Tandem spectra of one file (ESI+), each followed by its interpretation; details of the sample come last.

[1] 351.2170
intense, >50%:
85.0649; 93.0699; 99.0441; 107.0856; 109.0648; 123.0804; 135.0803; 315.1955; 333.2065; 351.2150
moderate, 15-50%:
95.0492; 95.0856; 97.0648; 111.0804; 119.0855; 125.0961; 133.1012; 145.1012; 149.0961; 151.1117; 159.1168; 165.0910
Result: Ion formula C20H31O5+; adduct and structure open. A better scan would help confirm this. Estimated probability 0.98. Eluted at 8.2 min.
Peak assignments: 85.0649 C5H9O+; 93.0699 C7H9+; 95.0492 C6H7O+; 95.0856 C7H11+; 97.0648 C6H9O+; 99.0441 C5H7O2+; 107.0856 C8H11+; 109.0648 C7H9O+; 111.0804 C7H11O+; 119.0855 C9H11+; 125.0961 C8H13O+; 145.1012 C11H13+; 151.1117 C10H15O+; 159.1168 C12H15+; 165.0910 C10H13O2+; 315.1955 C20H27O3+ (loss of 2 H2O); 333.2065 C20H29O4+ (loss of H2O); 351.2150 precursor

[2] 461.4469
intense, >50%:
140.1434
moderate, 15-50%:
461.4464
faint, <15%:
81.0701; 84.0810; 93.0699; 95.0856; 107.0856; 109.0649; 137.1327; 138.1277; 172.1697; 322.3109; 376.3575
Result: Tentative composition C30H57N2O+. Estimated probability 0.77. Eluted at 8.2 min.
Peak assignments: 81.0701 C6H9+; 84.0810 C5H10N+; 95.0856 C7H11+; 137.1327 C10H17+; 140.1434 C9H18N+; 172.1697 C10H22NO+; 322.3109 C21H40NO+; 376.3575 C25H46NO+ (loss of C5H11N); 461.4464 precursor

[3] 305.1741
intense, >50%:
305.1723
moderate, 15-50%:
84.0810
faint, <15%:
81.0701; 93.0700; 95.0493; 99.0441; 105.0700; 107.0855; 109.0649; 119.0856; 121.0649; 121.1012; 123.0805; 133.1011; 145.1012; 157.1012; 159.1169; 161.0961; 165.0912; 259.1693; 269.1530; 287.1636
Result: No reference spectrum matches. Formula candidates: C13H26ClN4O2+ 0.22. Neutral losses: H2O to 287.1636, 2 H2O to 269.1530, CH2O2 to 259.1693, C6H10O4 to 159.1169. Small ions: 165.0912 C10H13O2+, 159.1169 C12H15+, 157.1012 C12H13+, 145.1012 C11H13+, 121.0649 C8H9O+, 119.0856 C9H11+, 109.0649 C7H9O+, 107.0855 C8H11+, 105.0700 C8H9+, 99.0441 C5H7O2+, 95.0493 C6H7O+, 93.0700 C7H9+, 84.0810 C5H10N+, 81.0701 C6H9+. Possible markers: 84.0810 (lysine or pipecolate immonium). Eluted at 8.2 min.

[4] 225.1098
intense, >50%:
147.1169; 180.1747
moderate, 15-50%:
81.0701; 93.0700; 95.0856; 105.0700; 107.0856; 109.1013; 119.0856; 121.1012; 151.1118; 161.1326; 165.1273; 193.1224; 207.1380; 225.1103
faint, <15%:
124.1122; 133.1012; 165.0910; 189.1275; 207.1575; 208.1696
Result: Likely formula C10H18O4 ([M+Na]+, ion C10H18NaO4+). Some main peaks are unassigned, so the spectrum may be mixed. Eluted at 8.2 min.

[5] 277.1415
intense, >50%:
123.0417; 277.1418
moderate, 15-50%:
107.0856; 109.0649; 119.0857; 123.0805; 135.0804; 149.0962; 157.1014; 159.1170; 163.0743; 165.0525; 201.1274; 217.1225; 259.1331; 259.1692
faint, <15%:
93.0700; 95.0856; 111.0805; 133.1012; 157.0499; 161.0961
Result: Likely formula C14H22O4 ([M+Na]+, ion C14H22NaO4+). Estimated probability 0.77. Eluted at 8.3 min.
Peak assignments: 93.0700 C7H9+; 95.0856 C7H11+; 107.0856 C8H11+; 109.0649 C7H9O+; 111.0805 C7H11O+; 119.0857 C9H11+; 123.0417 C5H8NaO2+; 157.0499 C7H9O4+; 157.1014 C12H13+; 159.1170 C12H15+; 161.0961 C11H13O+; 165.0525 C7H10NaO3+; 201.1274 C14H17O+ (loss of H5NaO3); 217.1225 C14H17O2+ (loss of H5NaO2); 277.1418 precursor

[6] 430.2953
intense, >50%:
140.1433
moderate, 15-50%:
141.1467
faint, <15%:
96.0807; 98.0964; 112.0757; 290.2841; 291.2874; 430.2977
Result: Ion formula C26H40NO4+; adduct and structure open. A better scan would help confirm this. Estimated probability 0.93. Eluted at 8.3 min.
Peak assignments: 140.1433 C9H18N+; 290.2841 C20H36N+; 430.2977 precursor

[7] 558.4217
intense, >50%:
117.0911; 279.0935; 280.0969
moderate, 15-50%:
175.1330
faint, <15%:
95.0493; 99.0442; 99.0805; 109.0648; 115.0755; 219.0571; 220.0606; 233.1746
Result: Ion formula C27H60NO10+; adduct and structure open. Eluted at 8.4 min.

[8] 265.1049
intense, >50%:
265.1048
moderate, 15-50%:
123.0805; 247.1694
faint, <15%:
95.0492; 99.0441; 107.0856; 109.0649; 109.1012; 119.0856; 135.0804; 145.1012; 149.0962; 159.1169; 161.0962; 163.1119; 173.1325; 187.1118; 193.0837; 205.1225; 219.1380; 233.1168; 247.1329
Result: Likely formula C12H18O5 ([M+Na]+, ion C12H18NaO5+). Estimated probability 0.81. Eluted at 8.5 min.
Peak assignments: 95.0492 C6H7O+; 99.0441 C5H7O2+; 107.0856 C8H11+; 109.0649 C7H9O+; 109.1012 C8H13+; 119.0856 C9H11+; 145.1012 C11H13+; 161.0962 C11H13O+; 163.1119 C11H15O+; 193.0837 C9H14NaO3+ (loss of C3H4O2); 265.1048 precursor

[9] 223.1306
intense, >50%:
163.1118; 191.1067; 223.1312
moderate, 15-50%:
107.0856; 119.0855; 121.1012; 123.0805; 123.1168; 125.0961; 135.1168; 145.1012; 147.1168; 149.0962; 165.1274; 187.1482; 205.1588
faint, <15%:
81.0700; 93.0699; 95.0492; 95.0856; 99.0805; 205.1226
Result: Tentative composition C11H20NaO3+. Estimated probability 0.71. Eluted at 8.5 min.
Peak assignments: 81.0700 C6H9+; 93.0699 C7H9+; 95.0492 C6H7O+; 95.0856 C7H11+; 99.0805 C6H11O+; 107.0856 C8H11+; 119.0855 C9H11+; 123.1168 C9H15+; 125.0961 C8H13O+ (loss of C3H7NaO2); 135.1168 C10H15+ (loss of CH5NaO3); 145.1012 C11H13+ (loss of H7NaO3); 147.1168 C11H15+ (loss of H5NaO3); 163.1118 C11H15O+ (loss of H5NaO2); 165.1274 C11H17O+ (loss of H3NaO2); 223.1312 precursor

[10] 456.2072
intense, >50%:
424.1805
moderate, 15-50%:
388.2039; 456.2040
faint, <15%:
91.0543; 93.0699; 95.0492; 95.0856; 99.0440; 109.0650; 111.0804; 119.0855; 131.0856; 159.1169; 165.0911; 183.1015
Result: Tentative composition C24H36Cl2NO3+. Estimated probability 0.52. Eluted at 8.6 min.
Peak assignments: 91.0543 C7H7+; 93.0699 C7H9+; 99.0440 C5H7O2+; 109.0650 C7H9O+; 119.0855 C9H11+; 388.2039 C23H31ClNO2+ (loss of CH5ClO); 424.1805 C23H32Cl2NO2+ (loss of CH4O); 456.2040 precursor

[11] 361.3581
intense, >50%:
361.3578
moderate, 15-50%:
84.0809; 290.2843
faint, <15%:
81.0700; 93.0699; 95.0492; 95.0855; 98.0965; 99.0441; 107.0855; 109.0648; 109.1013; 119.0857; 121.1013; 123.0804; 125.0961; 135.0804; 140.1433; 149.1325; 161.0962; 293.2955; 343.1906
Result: Likely formula C24H44N2 ([M+H]+, ion C24H45N2+). Estimated probability 0.82. Eluted at 8.7 min.
Peak assignments: 81.0700 C6H9+; 84.0809 C5H10N+; 93.0699 C7H9+; 95.0855 C7H11+; 98.0965 C6H12N+; 107.0855 C8H11+; 109.1013 C8H13+; 119.0857 C9H11+; 140.1433 C9H18N+; 149.1325 C11H17+; 290.2843 C20H36N+ (loss of C4H9N); 293.2955 C19H37N2+ (loss of C5H8); 361.3578 precursor

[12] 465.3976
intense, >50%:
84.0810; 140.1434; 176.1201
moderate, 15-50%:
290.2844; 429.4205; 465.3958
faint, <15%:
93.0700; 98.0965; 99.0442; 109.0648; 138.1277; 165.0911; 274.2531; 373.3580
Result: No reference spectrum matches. No formula scored well. Neutral losses: HCl to 429.4205. Small ions: 140.1434 C9H18N+, 138.1277 C9H16N+, 84.0810 C5H10N+. Possible markers: 84.0810 (lysine or pipecolate immonium). Eluted at 8.7 min.

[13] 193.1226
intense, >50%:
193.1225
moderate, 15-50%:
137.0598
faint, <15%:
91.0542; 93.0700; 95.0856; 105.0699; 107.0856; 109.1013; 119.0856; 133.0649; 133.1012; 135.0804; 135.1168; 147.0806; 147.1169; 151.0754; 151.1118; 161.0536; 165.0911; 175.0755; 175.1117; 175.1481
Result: Likely formula C12H16O2 ([M+H]+, ion C12H17O2+). Estimated probability 0.71. Eluted at 8.7 min.
Peak assignments: 91.0542 C7H7+; 93.0700 C7H9+; 95.0856 C7H11+ (loss of C5H6O2); 105.0699 C8H9+ (loss of C4H8O2); 107.0856 C8H11+ (loss of C4H6O2); 109.1013 C8H13+ (loss of C4H4O2); 119.0856 C9H11+ (loss of C3H6O2); 133.0649 C9H9O+ (loss of C3H8O); 135.1168 C10H15+ (loss of C2H2O2); 137.0598 C8H9O2+ (loss of C4H8); 147.0806 C10H11O+ (loss of C2H6O); 147.1169 C11H15+ (loss of CH2O2); 151.0754 C9H11O2+ (loss of C3H6); 151.1118 C10H15O+ (loss of C2H2O); 165.0911 C10H13O2+ (loss of C2H4); 175.1117 C12H15O+ (loss of H2O); 193.1225 precursor

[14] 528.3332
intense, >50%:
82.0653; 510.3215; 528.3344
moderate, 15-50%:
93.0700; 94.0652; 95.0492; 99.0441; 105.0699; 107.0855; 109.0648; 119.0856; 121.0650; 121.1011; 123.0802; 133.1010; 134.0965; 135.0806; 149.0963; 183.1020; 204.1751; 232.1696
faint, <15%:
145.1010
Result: Likely formula C31H45NO6 ([M+H]+, ion C31H46NO6+). Estimated probability 0.83. Eluted at 8.8 min.
Peak assignments: 82.0653 C5H8N+; 93.0700 C7H9+; 94.0652 C6H8N+; 95.0492 C6H7O+; 99.0441 C5H7O2+; 105.0699 C8H9+; 107.0855 C8H11+; 109.0648 C7H9O+; 119.0856 C9H11+; 121.0650 C8H9O+; 134.0965 C9H12N+; 145.1010 C11H13+; 183.1020 C10H15O3+; 204.1751 C14H22N+; 232.1696 C15H22NO+; 510.3215 C31H44NO5+ (loss of H2O); 528.3344 precursor

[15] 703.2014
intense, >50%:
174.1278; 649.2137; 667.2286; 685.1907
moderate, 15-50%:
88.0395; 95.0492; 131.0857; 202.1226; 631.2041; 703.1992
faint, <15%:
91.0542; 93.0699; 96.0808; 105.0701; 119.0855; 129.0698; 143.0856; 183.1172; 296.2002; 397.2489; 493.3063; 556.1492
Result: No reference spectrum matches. No formula scored well. Neutral losses: H2O to 685.1907. Small ions: 174.1278 C12H16N+, 143.0856 C11H11+, 131.0857 C10H11+, 129.0698 C10H9+, 119.0855 C9H11+, 105.0701 C8H9+, 96.0808 C6H10N+, 95.0492 C6H7O+, 93.0699 C7H9+, 91.0542 C7H7+, 88.0395 C3H6NO2+. Eluted at 8.8 min.

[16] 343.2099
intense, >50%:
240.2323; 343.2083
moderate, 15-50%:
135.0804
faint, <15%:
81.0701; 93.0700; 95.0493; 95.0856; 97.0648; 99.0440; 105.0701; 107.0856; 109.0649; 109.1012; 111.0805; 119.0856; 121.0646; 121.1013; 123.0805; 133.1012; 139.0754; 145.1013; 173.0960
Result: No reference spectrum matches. No formula scored well. Small ions: 145.1013 C11H13+, 139.0754 C8H11O2+, 121.0646 C8H9O+, 119.0856 C9H11+, 111.0805 C7H11O+, 109.1012 C8H13+, 109.0649 C7H9O+, 107.0856 C8H11+, 105.0701 C8H9+, 99.0440 C5H7O2+, 97.0648 C6H9O+, 95.0856 C7H11+, 95.0493 C6H7O+, 93.0700 C7H9+, 81.0701 C6H9+. Eluted at 8.8 min.

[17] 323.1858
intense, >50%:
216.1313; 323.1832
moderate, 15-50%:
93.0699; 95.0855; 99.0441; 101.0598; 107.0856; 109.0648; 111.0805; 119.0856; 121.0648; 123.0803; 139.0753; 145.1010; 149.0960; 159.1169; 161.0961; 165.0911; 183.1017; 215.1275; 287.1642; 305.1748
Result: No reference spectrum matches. No formula scored well. Neutral losses: H2O to 305.1748, 2 H2O to 287.1642. Small ions: 165.0911 C10H13O2+, 159.1169 C12H15+, 145.1010 C11H13+, 139.0753 C8H11O2+, 121.0648 C8H9O+, 119.0856 C9H11+, 111.0805 C7H11O+, 109.0648 C7H9O+, 107.0856 C8H11+, 101.0598 C5H9O2+, 99.0441 C5H7O2+, 95.0855 C7H11+, 93.0699 C7H9+. Eluted at 8.9 min.

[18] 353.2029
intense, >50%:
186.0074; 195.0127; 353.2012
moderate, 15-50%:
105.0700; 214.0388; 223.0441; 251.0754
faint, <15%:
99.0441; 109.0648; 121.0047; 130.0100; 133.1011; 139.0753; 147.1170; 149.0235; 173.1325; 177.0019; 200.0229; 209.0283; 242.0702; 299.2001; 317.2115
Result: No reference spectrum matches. No formula scored well. Small ions: 173.1325 C13H17+, 147.1170 C11H15+, 139.0753 C8H11O2+, 109.0648 C7H9O+, 105.0700 C8H9+, 99.0441 C5H7O2+. Eluted at 8.9 min.

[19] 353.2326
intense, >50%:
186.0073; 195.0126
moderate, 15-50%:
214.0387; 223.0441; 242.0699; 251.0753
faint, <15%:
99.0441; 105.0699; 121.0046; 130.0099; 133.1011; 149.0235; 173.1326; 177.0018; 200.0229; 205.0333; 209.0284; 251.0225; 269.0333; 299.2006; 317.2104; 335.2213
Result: Likely formula C20H32O5 ([M+H]+, ion C20H33O5+). Some main peaks are unassigned, so the spectrum may be mixed. Eluted at 9.0 min.

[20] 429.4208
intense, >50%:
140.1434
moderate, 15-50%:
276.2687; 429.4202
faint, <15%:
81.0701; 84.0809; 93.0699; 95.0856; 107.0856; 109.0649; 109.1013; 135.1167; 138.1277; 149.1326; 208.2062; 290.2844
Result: Likely formula C29H52N2 ([M+H]+, ion C29H53N2+). Estimated probability 0.80. Eluted at 9.0 min.
Peak assignments: 81.0701 C6H9+; 93.0699 C7H9+; 95.0856 C7H11+; 107.0856 C8H11+; 109.1013 C8H13+; 140.1434 C9H18N+; 149.1326 C11H17+; 208.2062 C14H26N+; 276.2687 C19H34N+; 290.2844 C20H36N+; 429.4202 precursor

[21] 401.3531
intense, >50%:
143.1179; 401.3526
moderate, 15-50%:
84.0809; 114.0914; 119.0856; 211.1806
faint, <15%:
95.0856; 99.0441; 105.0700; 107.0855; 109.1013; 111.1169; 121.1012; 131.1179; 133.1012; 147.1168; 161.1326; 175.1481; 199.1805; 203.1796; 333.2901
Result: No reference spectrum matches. Formula candidates: C26H45N2O+ 0.75. Top candidate: [M+H]+ of C26H44N2O. Under C26H45N2O+: fragment formulas: 333.2901 C21H37N2O+, 211.1806 C12H23N2O+, 203.1796 C15H23+, 199.1805 C11H23N2O+, 161.1326 C12H17+, 147.1168 C11H15+, 143.1179 C7H15N2O+, 131.1179 C6H15N2O+, 119.0856 C9H11+, 114.0914 C6H12NO+, 111.1169 C8H15+, 109.1013 C8H13+, 107.0855 C8H11+, 105.0700 C8H9+, 95.0856 C7H11+, 84.0809 C5H10N+. Eluted at 9.0 min.

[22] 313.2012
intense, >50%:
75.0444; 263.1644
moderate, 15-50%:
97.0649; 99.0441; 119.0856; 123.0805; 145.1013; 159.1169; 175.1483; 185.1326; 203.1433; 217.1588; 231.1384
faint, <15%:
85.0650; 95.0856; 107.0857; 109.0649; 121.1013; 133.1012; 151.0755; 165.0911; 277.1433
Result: Likely formula C17H28O5 ([M+H]+, ion C17H29O5+). Estimated probability 0.83. Eluted at 9.0 min.
Peak assignments: 75.0444 C3H7O2+; 85.0650 C5H9O+; 95.0856 C7H11+; 97.0649 C6H9O+; 99.0441 C5H7O2+; 107.0857 C8H11+; 109.0649 C7H9O+; 119.0856 C9H11+; 145.1013 C11H13+; 151.0755 C9H11O2+; 159.1169 C12H15+; 165.0911 C10H13O2+; 175.1483 C13H19+; 185.1326 C14H17+; 203.1433 C14H19O+; 217.1588 C15H21O+ (loss of C2H8O4); 231.1384 C15H19O2+ (loss of C2H10O3); 263.1644 C16H23O3+ (loss of CH6O2)

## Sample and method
Source given for the study: environmental samples
MS platform: Q Exactive
Preparation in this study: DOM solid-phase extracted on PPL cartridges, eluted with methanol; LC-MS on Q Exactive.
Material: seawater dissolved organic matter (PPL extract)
Extract: PPL solid-phase extraction, methanol
Setting: water depth 12 m
Study: DOM - Patagonia Fjord
Tags: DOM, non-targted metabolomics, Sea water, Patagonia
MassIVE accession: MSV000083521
